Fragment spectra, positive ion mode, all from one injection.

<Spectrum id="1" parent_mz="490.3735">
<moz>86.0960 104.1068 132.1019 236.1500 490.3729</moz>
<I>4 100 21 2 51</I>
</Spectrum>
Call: [M+H]+ of C26H51NO7; probably LDGCC 16:0, CCCCCCCCCCCCCCCC(=O)OCC(O)COC(OCC[N+](C)(C)C)C(=O)[O-] or a near isomer. (p = 0.81). Elutes at 855 s.
Peak formulas, by exact mass: 490.3729 C26H52NO7+ (precursor); 132.1019 C6H14NO2+; 104.1068 C5H14NO+; 86.0960 C5H12N+
Structure candidates for C26H51NO7 [M+H]+, most likely first: LDGCC 16:0, CCCCCCCCCCCCCCCC(=O)OCC(O)COC(OCC[N+](C)(C)C)C(=O)[O-] 81%; something else 19%

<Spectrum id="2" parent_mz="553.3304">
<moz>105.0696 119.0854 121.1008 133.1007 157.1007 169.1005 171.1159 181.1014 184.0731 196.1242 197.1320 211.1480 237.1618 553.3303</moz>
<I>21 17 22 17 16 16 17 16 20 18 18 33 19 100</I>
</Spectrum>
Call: Tentative formulas, best first: C37H45O4+, score 0.82. If C37H45O4+: fragments: 211.1480 C16H19+, 197.1320 C15H17+, 181.1014 C14H13+, 171.1159 C13H15+, 169.1005 C13H13+, 157.1007 C12H13+, 133.1007 C10H13+, 121.1008 C9H13+, 119.0854 C9H11+, 105.0696 C8H9+. Elutes at 910 s.

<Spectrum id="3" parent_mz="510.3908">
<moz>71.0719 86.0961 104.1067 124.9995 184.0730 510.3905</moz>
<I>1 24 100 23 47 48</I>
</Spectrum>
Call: Likely the lipid LPC O-18:0 (C26H56NO6P, [M+H]+). (p = 0.77). Elutes at 900 s.
Peak formulas, by exact mass: 510.3905 C26H57NO6P+ (precursor); 124.9995 C2H6O4P+; 104.1067 C5H14NO+; 86.0961 C5H12N+

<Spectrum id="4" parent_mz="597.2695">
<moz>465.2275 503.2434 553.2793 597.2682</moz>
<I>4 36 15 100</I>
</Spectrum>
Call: Ion formula probably C34H37N4O6+. (p = 0.64). Elutes at 883 s.
Peak formulas, by exact mass: 597.2682 C34H37N4O6+ (precursor); 553.2793 C33H37N4O4+; 465.2275 C29H29N4O2+
Structure candidates for C34H36N4O6 [M+H]+, most likely first: C=Cc1c2[nH]c(c1C)C=C1NC(C3=c4[nH]c(c(C)c4C(=O)C3C(=O)O)=Cc3[nH]c(c(=CO)c3CC)=C2)C(CCC(=O)O)C1C 36%; something else 64%

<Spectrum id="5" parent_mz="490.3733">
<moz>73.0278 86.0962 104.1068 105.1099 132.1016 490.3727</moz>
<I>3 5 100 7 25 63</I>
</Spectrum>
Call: [M+H]+ of C26H51NO7; probably LDGCC 16:0, CCCCCCCCCCCCCCCC(=O)OCC(O)COC(OCC[N+](C)(C)C)C(=O)[O-] or a near isomer. (p = 0.84). Elutes at 841 s.
Peak formulas, by exact mass: 490.3727 C26H52NO7+ (precursor); 132.1016 C6H14NO2+; 104.1068 C5H14NO+; 86.0962 C5H12N+
Structure candidates for C26H51NO7 [M+H]+, most likely first: LDGCC 16:0, CCCCCCCCCCCCCCCC(=O)OCC(O)COC(OCC[N+](C)(C)C)C(=O)[O-] 84%; something else 16%

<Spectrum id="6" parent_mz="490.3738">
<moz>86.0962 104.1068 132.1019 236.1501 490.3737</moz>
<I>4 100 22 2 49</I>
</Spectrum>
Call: [M+H]+ of C26H51NO7; probably LDGCC 16:0, CCCCCCCCCCCCCCCC(=O)OCC(O)COC(OCC[N+](C)(C)C)C(=O)[O-] or a near isomer. (p = 0.81). Elutes at 856 s.
Peak formulas, by exact mass: 490.3737 C26H52NO7+ (precursor); 132.1019 C6H14NO2+; 104.1068 C5H14NO+
Structure candidates for C26H51NO7 [M+H]+, most likely first: LDGCC 16:0, CCCCCCCCCCCCCCCC(=O)OCC(O)COC(OCC[N+](C)(C)C)C(=O)[O-] 81%; something else 19%

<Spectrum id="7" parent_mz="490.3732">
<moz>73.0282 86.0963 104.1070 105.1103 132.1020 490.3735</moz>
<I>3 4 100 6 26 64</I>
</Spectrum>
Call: [M+H]+ of C26H51NO7; probably LDGCC 16:0, CCCCCCCCCCCCCCCC(=O)OCC(O)COC(OCC[N+](C)(C)C)C(=O)[O-] or a near isomer. (p = 0.84). Elutes at 838 s.
Peak formulas, by exact mass: 490.3735 C26H52NO7+ (precursor); 132.1020 C6H14NO2+; 104.1070 C5H14NO+; 86.0963 C5H12N+
Structure candidates for C26H51NO7 [M+H]+, most likely first: LDGCC 16:0, CCCCCCCCCCCCCCCC(=O)OCC(O)COC(OCC[N+](C)(C)C)C(=O)[O-] 84%; something else 16%

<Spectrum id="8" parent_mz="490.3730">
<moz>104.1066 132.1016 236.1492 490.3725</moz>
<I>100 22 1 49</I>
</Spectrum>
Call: [M+H]+ of C26H51NO7; probably LDGCC 16:0, CCCCCCCCCCCCCCCC(=O)OCC(O)COC(OCC[N+](C)(C)C)C(=O)[O-] or a near isomer. (p = 0.81). Elutes at 853 s.
Peak formulas, by exact mass: 490.3725 C26H52NO7+ (precursor); 132.1016 C6H14NO2+; 104.1066 C5H14NO+
Structure candidates for C26H51NO7 [M+H]+, most likely first: LDGCC 16:0, CCCCCCCCCCCCCCCC(=O)OCC(O)COC(OCC[N+](C)(C)C)C(=O)[O-] 81%; something else 19%

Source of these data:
Source: Orbicella faveolata
MS platform: impact II
Study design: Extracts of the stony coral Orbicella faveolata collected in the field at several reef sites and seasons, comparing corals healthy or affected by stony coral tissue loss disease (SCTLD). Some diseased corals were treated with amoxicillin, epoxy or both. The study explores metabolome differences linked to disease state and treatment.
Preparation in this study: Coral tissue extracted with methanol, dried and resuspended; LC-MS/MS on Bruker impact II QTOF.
Setting: ECA
Material: coral tissue extract
Time: Fall
Health: healthy (SCTLD absent)
Study: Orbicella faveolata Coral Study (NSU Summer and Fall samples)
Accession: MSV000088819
